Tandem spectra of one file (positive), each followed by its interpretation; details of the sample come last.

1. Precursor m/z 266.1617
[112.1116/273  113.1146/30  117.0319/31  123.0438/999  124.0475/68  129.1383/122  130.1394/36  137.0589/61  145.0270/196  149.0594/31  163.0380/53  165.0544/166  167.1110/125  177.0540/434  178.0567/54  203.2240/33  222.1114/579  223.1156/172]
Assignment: Low-mass fragments fit 129.1383 C7H17N2+, 112.1116 C7H14N+. Candidate ion formulas, none certain: C12H20N5O2+, score 0.19. It comes off at 1.9 min.

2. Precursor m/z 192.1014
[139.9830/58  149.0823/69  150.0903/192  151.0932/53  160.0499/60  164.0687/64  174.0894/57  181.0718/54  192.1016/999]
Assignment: Composition C11H14NO2+; not identified further. It comes off at 1.9 min.

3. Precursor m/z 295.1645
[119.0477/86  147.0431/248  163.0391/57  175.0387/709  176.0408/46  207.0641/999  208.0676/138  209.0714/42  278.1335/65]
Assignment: [M+H]+ of C15H22N2O4, probably Sinapoylputrescine, COc1cc(C=CC(=O)NCCCCN)cc(OC)c1O. It comes off at 2.1 min.
Fragment ions: m/z 207.0641 C11H11O4+ (*C(=O)C=Cc1cc(OC)c(O)c(OC)c1); m/z 163.0391 C9H7O3+ caffeoyl acylium; m/z 147.0431 C9H7O2+ coumaroyl acylium
Candidates for C15H22N2O4 [M+H]+, with the chance of each: Sinapoylputrescine, COc1cc(C=CC(=O)NCCCCN)cc(OC)c1O (77%); something else (23%)

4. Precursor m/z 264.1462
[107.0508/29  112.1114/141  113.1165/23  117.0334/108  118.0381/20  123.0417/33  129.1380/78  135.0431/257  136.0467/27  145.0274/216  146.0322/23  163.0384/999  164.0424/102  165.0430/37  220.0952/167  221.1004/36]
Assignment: Low-mass fragments fit 129.1380 C7H17N2+, 112.1114 C7H14N+. It comes off at 2.2 min.

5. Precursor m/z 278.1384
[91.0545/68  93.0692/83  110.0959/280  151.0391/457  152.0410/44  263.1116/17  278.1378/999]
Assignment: [M+H]+ of C15H19NO4; best candidate, uncertain: Convolidine, COc1cc(C(=O)OC2CC3CCC(C2)N3)ccc1O. Class: Benzene and substituted derivatives. It comes off at 2.3 min.
Fragment ions: m/z 278.1378 C15H20NO4+ (precursor); m/z 151.0391 C8H7O3+; m/z 110.0959 C7H12N+; m/z 93.0692 C7H9+; m/z 91.0545 C7H7+
Candidates for C15H19NO4 [M+H]+, with the chance of each: Convolidine, COc1cc(C(=O)OC2CC3CCC(C2)N3)ccc1O (59%); something else (41%)

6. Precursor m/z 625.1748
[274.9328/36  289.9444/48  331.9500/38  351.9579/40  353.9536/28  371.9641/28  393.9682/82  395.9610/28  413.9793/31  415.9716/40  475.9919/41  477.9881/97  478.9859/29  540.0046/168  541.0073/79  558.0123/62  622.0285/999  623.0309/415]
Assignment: Composition C28H33O16+; not identified further. Some main peaks are unassigned, so the spectrum may be mixed. It comes off at 2.5 min.

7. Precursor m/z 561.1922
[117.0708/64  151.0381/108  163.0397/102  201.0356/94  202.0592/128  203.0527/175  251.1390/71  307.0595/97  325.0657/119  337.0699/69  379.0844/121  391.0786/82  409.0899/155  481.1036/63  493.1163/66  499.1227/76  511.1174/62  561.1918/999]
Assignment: [M+Na]+ of C26H34O12; a weak lead is COc1cc(C(OC2OC(CO)C(O)C(O)C2O)C(CO)Oc2ccc(C=CCO)cc2OC)ccc1O or something close to it. It comes off at 2.6 min.
Fragment ions: m/z 561.1918 C26H34NaO12+ (precursor); m/z 337.0699 C17H14NaO6+; m/z 325.0657 C16H14NaO6+; m/z 251.1390 C16H20NaO+; m/z 203.0527 C6H12NaO6+; m/z 201.0356 C6H10NaO6+; m/z 163.0397 C9H7O3+; m/z 151.0381 C8H7O3+; m/z 117.0708 C9H9+

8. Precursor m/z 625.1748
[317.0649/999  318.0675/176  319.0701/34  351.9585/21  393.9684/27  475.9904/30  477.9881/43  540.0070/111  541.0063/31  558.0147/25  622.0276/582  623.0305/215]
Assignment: Composition C28H33O16+; not identified further. A better scan would help confirm this. It comes off at 3.0 min.

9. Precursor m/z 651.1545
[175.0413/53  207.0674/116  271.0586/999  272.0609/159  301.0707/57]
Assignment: [M+H]+ of C29H30O17; a weak lead is Malonylapiin, O=C(O)CC(=O)OCC1OC(Oc2cc(O)c3c(=O)cc(-c4ccc(O)cc4)oc3c2)C(OC2OCC(O)(CO)C2O)C(O)C1O or something close to it. It comes off at 3.3 min.
Fragment ions: m/z 301.0707 C16H13O6+; m/z 271.0586 C15H11O5+
Candidates, with the chance of each: Malonylapiin, O=C(O)CC(=O)OCC1OC(Oc2cc(O)c3c(=O)cc(-c4ccc(O)cc4)oc3c2)C(OC2OCC(O)(CO)C2O)C(O)C1O as [M+H]+ (24%); O=C(O)CC(=O)OCC1OC(Oc2cc3c(O)cc(O)cc3[o+]c2-c2ccc(O)cc2)C(OC2OCC(O)C(O)C2O)C(O)C1O as [M]+ (6%); something else (70%)

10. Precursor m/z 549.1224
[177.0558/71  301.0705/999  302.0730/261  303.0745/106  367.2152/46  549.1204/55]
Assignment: [M+H]+ of C25H24O14; a weak lead is COc1c(OC2OC(COC(=O)CC(=O)O)C(O)C(O)C2O)cc2oc(-c3ccc(O)cc3)cc(=O)c2c1O or something close to it. It comes off at 3.4 min.
Fragment ions: m/z 549.1204 C25H25O14+ (precursor); m/z 301.0705 C16H13O6+; m/z 177.0558 C10H9O3+
Candidates for C25H24O14 [M+H]+, with the chance of each: Chrysoeriol 7-O-(6''-malonyl-glucoside), COc1cc(-c2cc(=O)c3c(O)cc(OC4OC(COC(=O)CC(=O)O)C(O)C(O)C4O)cc3o2)ccc1O (30%); COc1c(OC2OC(COC(=O)CC(=O)O)C(O)C(O)C2O)cc2oc(-c3ccc(O)cc3)cc(=O)c2c1O (12%); COc1c(OC2OC(COC(=O)CC(=O)O)C(O)C(O)C2O)cc2occ(-c3ccc(O)cc3)c(=O)c2c1O (7%); something else (51%)

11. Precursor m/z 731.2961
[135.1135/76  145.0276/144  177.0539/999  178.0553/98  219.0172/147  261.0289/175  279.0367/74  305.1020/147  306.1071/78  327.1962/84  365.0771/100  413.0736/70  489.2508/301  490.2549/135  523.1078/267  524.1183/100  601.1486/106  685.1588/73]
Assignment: Candidate ion formulas, none certain: C38H43N4O11+, score 0.11. It comes off at 4.0 min.

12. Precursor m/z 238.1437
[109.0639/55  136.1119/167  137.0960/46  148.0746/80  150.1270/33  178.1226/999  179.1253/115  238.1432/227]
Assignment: Likely formula C13H19NO3 ([M+H]+, ion C13H20NO3+). It comes off at 4.3 min.
Fragment ions: m/z 238.1432 C13H20NO3+ (precursor); m/z 178.1226 C11H16NO+ (C2H4O2 lost); m/z 148.0746 C9H10NO+ (C4H10O2 lost); m/z 137.0960 C9H13O+; m/z 136.1119 C9H14N+; m/z 109.0639 C7H9O+

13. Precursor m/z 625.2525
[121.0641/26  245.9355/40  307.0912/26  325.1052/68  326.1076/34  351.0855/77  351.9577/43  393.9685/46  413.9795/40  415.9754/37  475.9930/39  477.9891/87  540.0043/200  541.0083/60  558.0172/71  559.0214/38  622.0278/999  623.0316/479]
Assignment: Tentative composition C36H37N2O8+. Some main peaks are unassigned, so the spectrum may be mixed. It comes off at 4.3 min.

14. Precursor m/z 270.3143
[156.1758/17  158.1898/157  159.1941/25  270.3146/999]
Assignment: [M]+ of C18H40N, probably Dimethyldioctylammonium, CCCCCCCC[N+](C)(C)CCCCCCCC. It comes off at 5.4 min.
Fragment ions: m/z 270.3146 C18H40N+ (precursor); m/z 158.1898 C10H24N+; m/z 156.1758 C10H22N+
Candidates for C18H40N [M]+, with the chance of each: Dimethyldioctylammonium, CCCCCCCC[N+](C)(C)CCCCCCCC (83%); something else (17%)

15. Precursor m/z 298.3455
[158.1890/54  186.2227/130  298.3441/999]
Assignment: [M]+ of C20H44N; a weak lead is Octyl-decyl-dimethylammonium, CCCCCCCCCC[N+](C)(C)CCCCCCCC or something close to it. It comes off at 5.9 min.
Fragment ions: m/z 298.3441 C20H44N+ (precursor); m/z 186.2227 C12H28N+; m/z 158.1890 C10H24N+
Candidates for C20H44N [M]+, with the chance of each: Octyl-decyl-dimethylammonium, CCCCCCCCCC[N+](C)(C)CCCCCCCC (53%); something else (47%)

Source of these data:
Sample origin: Capsicum annuum
Mass spectrometer: maXis
Preparation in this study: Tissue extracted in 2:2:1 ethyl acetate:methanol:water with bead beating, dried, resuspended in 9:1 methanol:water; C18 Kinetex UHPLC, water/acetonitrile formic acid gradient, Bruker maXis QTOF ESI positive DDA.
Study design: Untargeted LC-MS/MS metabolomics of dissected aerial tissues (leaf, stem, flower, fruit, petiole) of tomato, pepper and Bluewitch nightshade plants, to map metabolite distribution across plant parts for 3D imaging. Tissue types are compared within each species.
Sample: material: stem; method: maXis QTOF, C18, positive mode
Study: 3D Nightshade MaXis
Tags: Plant, Metabolomics, Untargeted Metabolomics, Nightshade
